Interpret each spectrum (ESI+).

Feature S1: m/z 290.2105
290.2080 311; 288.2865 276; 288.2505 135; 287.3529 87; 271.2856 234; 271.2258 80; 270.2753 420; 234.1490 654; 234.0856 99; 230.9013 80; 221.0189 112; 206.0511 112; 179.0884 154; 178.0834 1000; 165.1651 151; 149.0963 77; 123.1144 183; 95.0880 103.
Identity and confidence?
Best ion formula, uncertain: C18H28NO2+. Much of the strong signal is not assigned to this ion. It comes off at 333 s.

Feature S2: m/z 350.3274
335.8434 63; 335.3052 113; 334.2926 56 "C18H40NO4+ (loss of CH4)"; 333.2976 1000 "C19H41O4+ (loss of NH3)"; 332.3121 107; 331.3093 562; 317.2870 47; 271.2531 66; 174.1560 52; 151.0950 811 "C6H15O4+ (loss of C13H29N)"; 150.1094 55; 149.1023 63; 133.0857 234; 127.1531 47; 107.0679 127; 98.9826 42; 90.0616 53; 89.0586 566.
What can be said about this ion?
C19H44NO4+; most likely C19H40O4 as [M+NH4]+. No structure assigned. Class: Organooxygen compounds. This scan alone may not settle the call. It comes off at 422 s.
Chance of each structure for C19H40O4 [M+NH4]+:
2-[2-(2-tridecoxyethoxy)ethoxy]ethanol, CCCCCCCCCCCCCOCCOCCOCCO 40%
2-[2-[2-(11-methyldodecoxy)ethoxy]ethoxy]ethanol, CC(C)CCCCCCCCCCOCCOCCOCCO 6%
something else 54%

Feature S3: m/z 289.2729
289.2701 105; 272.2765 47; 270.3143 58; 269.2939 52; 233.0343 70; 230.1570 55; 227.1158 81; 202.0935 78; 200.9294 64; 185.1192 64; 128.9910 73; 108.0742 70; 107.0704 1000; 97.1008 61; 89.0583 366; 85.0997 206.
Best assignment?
Candidate ion formulas, none certain: C17H37O3+ (score 0.54, explains 45%). If right, neutral C17H36O3, [M+H]+. If C17H37O3+: fragment formulas: 107.0704 C4H11O3+, 97.1008 C7H13+, 85.0997 C6H13+. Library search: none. It comes off at 423 s.

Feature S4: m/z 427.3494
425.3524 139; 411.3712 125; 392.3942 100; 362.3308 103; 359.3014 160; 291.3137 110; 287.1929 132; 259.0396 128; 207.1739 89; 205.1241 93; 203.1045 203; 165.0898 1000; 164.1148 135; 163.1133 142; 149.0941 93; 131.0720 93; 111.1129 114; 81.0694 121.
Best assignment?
Fragments with one fitting formula: 81.0694 C6H9+. No confident formula. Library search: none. It comes off at 449 s.

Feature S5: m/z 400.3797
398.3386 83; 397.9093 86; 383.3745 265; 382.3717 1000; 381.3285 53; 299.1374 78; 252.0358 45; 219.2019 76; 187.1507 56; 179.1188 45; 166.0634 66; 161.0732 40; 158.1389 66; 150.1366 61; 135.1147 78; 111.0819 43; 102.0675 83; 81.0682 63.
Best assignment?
Best ion formula, uncertain: C24H50NO3+. It comes off at 449 s.

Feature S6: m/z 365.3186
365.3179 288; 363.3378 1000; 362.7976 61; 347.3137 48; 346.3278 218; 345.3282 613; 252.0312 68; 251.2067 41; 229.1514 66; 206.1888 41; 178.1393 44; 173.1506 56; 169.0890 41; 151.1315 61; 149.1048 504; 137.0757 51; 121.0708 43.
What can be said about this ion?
Best ion formula, uncertain: C25H42Na+. This ion alone may not settle the call. Much of the strong signal is not assigned to this ion. It comes off at 450 s.

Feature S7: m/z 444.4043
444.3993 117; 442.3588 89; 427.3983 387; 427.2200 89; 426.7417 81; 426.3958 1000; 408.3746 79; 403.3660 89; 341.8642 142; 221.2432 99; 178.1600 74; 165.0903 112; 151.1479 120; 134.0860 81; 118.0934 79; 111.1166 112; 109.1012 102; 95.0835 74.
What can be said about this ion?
Best ion formula, uncertain: C26H54NO4+. It comes off at 470 s.

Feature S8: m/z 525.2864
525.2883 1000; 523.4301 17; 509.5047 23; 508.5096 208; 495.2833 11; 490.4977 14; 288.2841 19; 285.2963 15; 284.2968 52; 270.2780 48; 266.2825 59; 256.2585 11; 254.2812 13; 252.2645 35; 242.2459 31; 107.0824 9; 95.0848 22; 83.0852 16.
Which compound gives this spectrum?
Fragments with one fitting formula: 95.0848 C7H11+, 83.0852 C6H11+. No confident formula. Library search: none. It comes off at 586 s.

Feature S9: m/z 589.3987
589.3972 1000 "C33H57N4OS2+ (precursor)"; 587.5582 101; 533.3262 37; 525.2924 64; 487.3454 31; 477.2724 80; 477.1749 32; 472.1285 36; 315.3508 39; 309.0825 39 "C13H17N4OS2+"; 306.1620 34 "C16H24N3OS+"; 289.1367 94; 250.0989 65 "C12H16N3OS+"; 250.0674 30 "C16H12NS+"; 247.1770 39 "C15H23N2O+"; 233.0732 83 "C12H13N2OS+"; 165.0881 42 "C8H11N3O+•"; 118.9731 56 "C2H3N2S2+".
What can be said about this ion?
Best ion formula, uncertain: C33H57N4OS2+. It comes off at 615 s.

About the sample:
Species: Homo sapiens
Mass spectrometer: maXis impact HD
Study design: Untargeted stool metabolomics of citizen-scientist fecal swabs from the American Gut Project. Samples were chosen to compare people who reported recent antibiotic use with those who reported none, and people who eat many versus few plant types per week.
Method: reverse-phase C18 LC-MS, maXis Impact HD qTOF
Material: stool (fecal swab)
Extract: 90% ethanol-water
Project: American Gut Phase 1 - Metabolomics
